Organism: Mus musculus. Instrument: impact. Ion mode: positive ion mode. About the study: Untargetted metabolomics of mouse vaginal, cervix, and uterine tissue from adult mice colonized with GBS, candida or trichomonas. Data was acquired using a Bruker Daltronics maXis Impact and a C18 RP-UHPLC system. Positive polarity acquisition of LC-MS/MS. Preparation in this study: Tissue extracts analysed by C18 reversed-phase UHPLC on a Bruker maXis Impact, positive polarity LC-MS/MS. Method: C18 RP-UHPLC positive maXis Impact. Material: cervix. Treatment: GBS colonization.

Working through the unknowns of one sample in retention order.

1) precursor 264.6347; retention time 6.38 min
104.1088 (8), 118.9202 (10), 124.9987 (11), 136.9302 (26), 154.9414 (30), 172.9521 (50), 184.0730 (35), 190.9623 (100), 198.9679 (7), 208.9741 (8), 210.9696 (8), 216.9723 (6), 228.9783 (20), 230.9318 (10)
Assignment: Likely inorganic or metal-containing ion. Estimated probability 0.80.

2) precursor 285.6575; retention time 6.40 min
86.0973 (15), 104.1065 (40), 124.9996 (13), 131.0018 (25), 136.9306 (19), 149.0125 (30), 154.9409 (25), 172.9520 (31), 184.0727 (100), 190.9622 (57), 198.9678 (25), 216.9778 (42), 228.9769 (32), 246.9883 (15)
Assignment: Likely inorganic or metal-containing ion. This scan alone may not settle the call. Estimated probability 0.78.

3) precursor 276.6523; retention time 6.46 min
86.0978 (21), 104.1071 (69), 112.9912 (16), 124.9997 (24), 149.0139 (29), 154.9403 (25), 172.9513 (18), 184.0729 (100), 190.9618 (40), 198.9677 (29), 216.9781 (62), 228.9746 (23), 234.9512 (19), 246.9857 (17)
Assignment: Likely inorganic or metal-containing ion. This scan alone may not settle the call. Estimated probability 0.78.

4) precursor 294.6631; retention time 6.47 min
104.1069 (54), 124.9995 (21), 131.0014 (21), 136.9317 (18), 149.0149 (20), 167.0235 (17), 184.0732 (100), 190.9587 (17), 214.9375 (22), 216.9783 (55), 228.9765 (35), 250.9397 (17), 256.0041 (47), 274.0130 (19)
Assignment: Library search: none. Formula: undetermined.

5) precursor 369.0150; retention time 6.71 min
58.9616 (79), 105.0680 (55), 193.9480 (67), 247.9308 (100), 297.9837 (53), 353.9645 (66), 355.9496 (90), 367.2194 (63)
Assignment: Likely inorganic or metal-containing ion. Estimated probability 0.65.

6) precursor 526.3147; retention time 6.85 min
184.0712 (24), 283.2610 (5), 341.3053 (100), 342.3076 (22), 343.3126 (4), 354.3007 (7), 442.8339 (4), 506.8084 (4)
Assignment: The ion is C24H49NO9P+. Likely class: Glycerophospholipids. This scan alone may not settle the call. Estimated probability 0.98.
Fragment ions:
- 354.3007 C21H40NO3+
- 341.3053 C21H41O3+

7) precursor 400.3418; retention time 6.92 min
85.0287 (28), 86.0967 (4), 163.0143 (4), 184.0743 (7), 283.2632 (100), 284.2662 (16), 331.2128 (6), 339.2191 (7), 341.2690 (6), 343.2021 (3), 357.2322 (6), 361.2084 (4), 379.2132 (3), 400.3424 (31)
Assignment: The ion is C23H46NO4+. This scan alone may not settle the call. Estimated probability 0.97.
Fragment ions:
- 400.3424 C23H46NO4+ precursor
- 341.2690 C20H37O4+ (loss of C3H9N)
- 283.2632 C18H35O2+
- 85.0287 C4H5O2+

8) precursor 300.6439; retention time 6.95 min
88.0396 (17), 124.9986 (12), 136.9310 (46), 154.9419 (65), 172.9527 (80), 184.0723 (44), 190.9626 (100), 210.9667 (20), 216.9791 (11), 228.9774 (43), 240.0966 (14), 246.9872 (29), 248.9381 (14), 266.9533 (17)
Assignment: Likely inorganic or metal-containing ion. Estimated probability 0.80.

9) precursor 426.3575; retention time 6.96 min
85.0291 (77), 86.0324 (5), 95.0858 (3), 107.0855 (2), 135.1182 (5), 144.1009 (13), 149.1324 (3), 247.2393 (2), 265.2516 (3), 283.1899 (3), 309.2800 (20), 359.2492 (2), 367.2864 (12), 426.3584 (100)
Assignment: The ion is C25H48NO4+. This scan alone may not settle the call. Estimated probability 0.96.
Fragment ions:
- 426.3584 C25H48NO4+ precursor
- 265.2516 C18H33O+
- 144.1009 C7H14NO2+
- 85.0291 C4H5O2+

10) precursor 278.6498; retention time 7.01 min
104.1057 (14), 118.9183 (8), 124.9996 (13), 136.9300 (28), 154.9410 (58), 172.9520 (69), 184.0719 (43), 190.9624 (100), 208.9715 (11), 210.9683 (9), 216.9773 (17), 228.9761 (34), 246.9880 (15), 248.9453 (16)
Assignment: Likely inorganic or metal-containing ion. This scan alone may not settle the call. Estimated probability 0.78.

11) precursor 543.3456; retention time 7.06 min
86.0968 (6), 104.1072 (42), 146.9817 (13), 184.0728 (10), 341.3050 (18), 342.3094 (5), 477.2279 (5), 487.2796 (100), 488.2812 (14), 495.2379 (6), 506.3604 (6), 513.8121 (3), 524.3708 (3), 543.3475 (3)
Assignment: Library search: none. Formula: undetermined.

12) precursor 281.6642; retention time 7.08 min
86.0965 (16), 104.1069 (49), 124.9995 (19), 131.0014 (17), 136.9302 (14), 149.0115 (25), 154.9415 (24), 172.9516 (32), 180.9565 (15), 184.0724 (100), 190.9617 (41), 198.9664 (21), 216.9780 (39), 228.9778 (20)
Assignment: Likely inorganic or metal-containing ion. This scan alone may not settle the call. Estimated probability 0.57.

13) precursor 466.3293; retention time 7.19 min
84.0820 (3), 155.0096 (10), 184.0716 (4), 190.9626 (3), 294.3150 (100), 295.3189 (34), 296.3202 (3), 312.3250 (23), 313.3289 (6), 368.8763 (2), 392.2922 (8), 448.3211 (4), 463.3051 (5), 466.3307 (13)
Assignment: Likely the lipid LPE O-18:1 (C23H48NO6P, [M+H]+). This scan alone may not settle the call. Estimated probability 0.84.
Fragment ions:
- 466.3307 C23H49NO6P+ precursor
- 392.2922 C20H43NO4P+ (loss of C3H6O2)
- 312.3250 C20H42NO+
- 294.3150 C20H40N+
- 155.0096 C3H8O5P+

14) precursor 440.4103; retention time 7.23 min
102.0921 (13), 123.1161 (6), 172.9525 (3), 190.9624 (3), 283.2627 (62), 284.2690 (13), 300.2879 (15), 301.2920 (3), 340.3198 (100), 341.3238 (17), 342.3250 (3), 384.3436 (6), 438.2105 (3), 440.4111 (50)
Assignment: Likely formula C27H53NO3 ([M+H]+, ion C27H54NO3+). This scan alone may not settle the call. Estimated probability 0.82.
Fragment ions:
- 440.4111 C27H54NO3+ precursor
- 340.3198 C21H42NO2+
- 283.2627 C18H35O2+
- 123.1161 C9H15+
- 102.0921 C5H12NO+
Possible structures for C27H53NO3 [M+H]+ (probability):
- CCCCCCCCCCCCCCCC(=O)OCCN1C(C)(C)CC(O)CC1(C)C (in silico): 18%
- not listed: 82%

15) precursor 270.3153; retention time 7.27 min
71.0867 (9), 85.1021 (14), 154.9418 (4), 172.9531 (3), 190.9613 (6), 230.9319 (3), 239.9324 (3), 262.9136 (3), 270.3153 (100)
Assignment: The ion is C18H40N+. This scan alone may not settle the call.

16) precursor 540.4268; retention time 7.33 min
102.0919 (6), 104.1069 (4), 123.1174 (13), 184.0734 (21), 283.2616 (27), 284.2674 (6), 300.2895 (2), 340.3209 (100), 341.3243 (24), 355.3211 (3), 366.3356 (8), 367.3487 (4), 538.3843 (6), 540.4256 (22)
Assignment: Likely formula C31H57NO6 ([M+H]+, ion C31H58NO6+). Likely class: Fatty Acyls. This scan alone may not settle the call. Estimated probability 0.74.
Fragment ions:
- 540.4256 C31H58NO6+ precursor
- 366.3356 C23H44NO2+
- 340.3209 C21H42NO2+
- 283.2616 C18H35O2+
- 184.0734 C9H12O4+•
- 123.1174 C9H15+
- 104.1069 C5H14NO+
- 102.0919 C5H12NO+
Possible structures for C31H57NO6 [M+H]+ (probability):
- CCCCCCCCCCCCCCCC(=O)OCCN1C(C)(C)CC(OC(=O)CCC(=O)O)CC1(C)C (in silico): 18%
- not listed: 82%

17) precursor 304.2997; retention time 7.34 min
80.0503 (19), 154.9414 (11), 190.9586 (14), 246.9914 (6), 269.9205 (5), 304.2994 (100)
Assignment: Best ion formula, uncertain: C21H38N+.

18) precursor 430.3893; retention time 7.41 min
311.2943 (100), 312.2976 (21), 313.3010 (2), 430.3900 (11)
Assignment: Tentatively bis(2-hydroxyethyl)-methyl-(2-octadecanoyloxyethyl)azanium, CCCCCCCCCCCCCCCCCC(=O)OCC[N+](C)(CCO)CCO or a related isomer (C25H52NO4, [M]+). Estimated probability 0.62.
Fragment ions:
- 430.3900 C25H52NO4+ precursor
- 311.2943 C20H39O2+
Possible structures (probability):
- bis(2-hydroxyethyl)-methyl-(2-octadecanoyloxyethyl)azanium, CCCCCCCCCCCCCCCCCC(=O)OCC[N+](C)(CCO)CCO as [M]+: 62%
- 2-(2-prop-2-enoxyethoxy)ethyl octadecanoate, C=CCOCCOCCOC(=O)CCCCCCCCCCCCCCCCC as [M+NH4]+: 4%
- 2-[2-[2-(methylamino)ethoxy]ethoxy]ethyl octadecanoate, CCCCCCCCCCCCCCCCCC(=O)OCCOCCOCCNC as [M+H]+: 3%
- not listed: 31%

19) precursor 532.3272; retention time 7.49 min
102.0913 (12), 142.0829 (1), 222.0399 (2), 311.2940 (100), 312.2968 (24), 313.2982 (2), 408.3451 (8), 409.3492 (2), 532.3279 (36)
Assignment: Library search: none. Tentative formulas, best first: C30H46NO7+ 0.66. Top candidate: [M+H]+ of C30H45NO7. If C30H46NO7+: main product ions: 311.2940 C20H39O2+, 102.0913 C5H12NO+.

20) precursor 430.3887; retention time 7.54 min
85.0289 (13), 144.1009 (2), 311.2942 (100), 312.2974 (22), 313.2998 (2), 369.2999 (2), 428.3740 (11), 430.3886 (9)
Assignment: Best ion formula, uncertain: C25H52NO4+. Estimated probability 0.69.
Fragment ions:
- 430.3886 C25H52NO4+ precursor
- 311.2942 C20H39O2+
- 85.0289 C4H5O2+
Possible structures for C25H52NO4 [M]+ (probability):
- bis(2-hydroxyethyl)-methyl-(2-octadecanoyloxyethyl)azanium, CCCCCCCCCCCCCCCCCC(=O)OCC[N+](C)(CCO)CCO: 21%
- not listed: 79%

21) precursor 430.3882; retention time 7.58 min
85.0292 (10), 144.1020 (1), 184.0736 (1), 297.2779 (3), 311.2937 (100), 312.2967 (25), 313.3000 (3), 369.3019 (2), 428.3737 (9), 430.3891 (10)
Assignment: Best ion formula, uncertain: C25H52NO4+. Estimated probability 0.69.
Fragment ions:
- 430.3891 C25H52NO4+ precursor
- 311.2937 C20H39O2+
- 85.0292 C4H5O2+
Possible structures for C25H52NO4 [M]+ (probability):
- bis(2-hydroxyethyl)-methyl-(2-octadecanoyloxyethyl)azanium, CCCCCCCCCCCCCCCCCC(=O)OCC[N+](C)(CCO)CCO: 21%
- not listed: 79%

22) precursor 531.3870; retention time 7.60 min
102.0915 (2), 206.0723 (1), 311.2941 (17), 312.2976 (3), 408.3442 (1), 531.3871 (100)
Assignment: Likely formula C27H56O8 ([M+Na]+, ion C27H56NaO8+). This ion alone may not settle the call. Estimated probability 0.70.
Fragment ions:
- 531.3871 C27H56NaO8+ precursor
- 311.2941 C20H39O2+

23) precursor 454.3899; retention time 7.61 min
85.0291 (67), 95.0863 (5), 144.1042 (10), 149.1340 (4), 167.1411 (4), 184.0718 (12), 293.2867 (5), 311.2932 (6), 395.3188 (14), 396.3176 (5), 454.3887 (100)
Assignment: The ion is C27H52NO4+. This scan alone may not settle the call. Estimated probability 0.97.
Fragment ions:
- 454.3887 C27H52NO4+ precursor
- 311.2932 C20H39O2+
- 184.0718 C9H12O4+•
- 95.0863 C7H11+
- 85.0291 C4H5O2+

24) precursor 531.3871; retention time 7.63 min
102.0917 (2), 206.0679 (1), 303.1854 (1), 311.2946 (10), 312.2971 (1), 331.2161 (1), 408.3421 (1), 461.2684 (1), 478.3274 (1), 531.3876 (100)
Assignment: Best ion formula, uncertain: C27H56NaO8+. This ion alone may not settle the call. Estimated probability 0.72.
Fragment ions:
- 531.3876 C27H56NaO8+ precursor
- 311.2946 C20H39O2+

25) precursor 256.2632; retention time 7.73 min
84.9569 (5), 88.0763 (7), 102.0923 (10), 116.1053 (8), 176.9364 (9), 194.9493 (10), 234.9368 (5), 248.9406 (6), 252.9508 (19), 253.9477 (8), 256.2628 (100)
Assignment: The ion is C16H34NO+. This scan alone may not settle the call.

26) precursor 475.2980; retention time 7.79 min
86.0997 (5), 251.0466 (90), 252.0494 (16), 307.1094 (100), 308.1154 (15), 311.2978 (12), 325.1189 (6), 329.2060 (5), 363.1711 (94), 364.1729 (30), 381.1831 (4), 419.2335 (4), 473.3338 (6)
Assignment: Likely formula C28H43O4P ([M+H]+, ion C28H44O4P+). Estimated probability 0.90.
Fragment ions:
- 363.1711 C20H28O4P+
- 307.1094 C16H20O4P+
- 251.0466 C12H12O4P+
Possible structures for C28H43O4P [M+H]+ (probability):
- bis(2,4-ditert-butylphenyl) hydrogen phosphate, CC(C)(C)c1ccc(OP(=O)(O)Oc2ccc(C(C)(C)C)cc2C(C)(C)C)c(C(C)(C)C)c1: 30%
- bis(2,6-ditert-butylphenyl) hydrogen phosphate, CC(C)(C)c1cccc(C(C)(C)C)c1OP(=O)(O)Oc1c(C(C)(C)C)cccc1C(C)(C)C: 7%
- CC(C)(C)CC(C)(C)c1ccc(OP(=O)(O)Oc2ccc(C(C)(C)CC(C)(C)C)cc2)cc1: 4%
- bis(3,5-ditert-butylphenyl) hydrogen phosphate, CC(C)(C)c1cc(OP(=O)(O)Oc2cc(C(C)(C)C)cc(C(C)(C)C)c2)cc(C(C)(C)C)c1: 3%
- not listed: 56%

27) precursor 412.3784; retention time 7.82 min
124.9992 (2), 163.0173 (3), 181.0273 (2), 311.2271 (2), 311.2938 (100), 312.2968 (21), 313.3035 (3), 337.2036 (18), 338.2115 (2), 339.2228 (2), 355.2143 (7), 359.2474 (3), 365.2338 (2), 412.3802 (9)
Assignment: Best ion formula, uncertain: C25H50NO3+. This ion alone may not settle the call. Estimated probability 0.66.
Fragment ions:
- 412.3802 C25H50NO3+ precursor
- 311.2938 C20H39O2+

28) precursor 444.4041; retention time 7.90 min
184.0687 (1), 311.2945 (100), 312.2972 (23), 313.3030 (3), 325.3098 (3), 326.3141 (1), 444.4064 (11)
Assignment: Best ion formula, uncertain: C26H54NO4+. Estimated probability 0.68.
Fragment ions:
- 444.4064 C26H54NO4+ precursor
- 311.2945 C20H39O2+
Possible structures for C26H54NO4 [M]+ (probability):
- CCCCCCCCCCCCCCCCCC(=O)OCC[N+](C)(C)CCOCCO (in silico): 11%
- not listed: 89%

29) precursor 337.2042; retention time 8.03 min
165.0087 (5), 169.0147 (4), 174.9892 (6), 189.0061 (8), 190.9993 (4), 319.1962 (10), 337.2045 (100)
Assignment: Best ion formula, uncertain: C19H30ClN2O+. This scan alone may not settle the call.
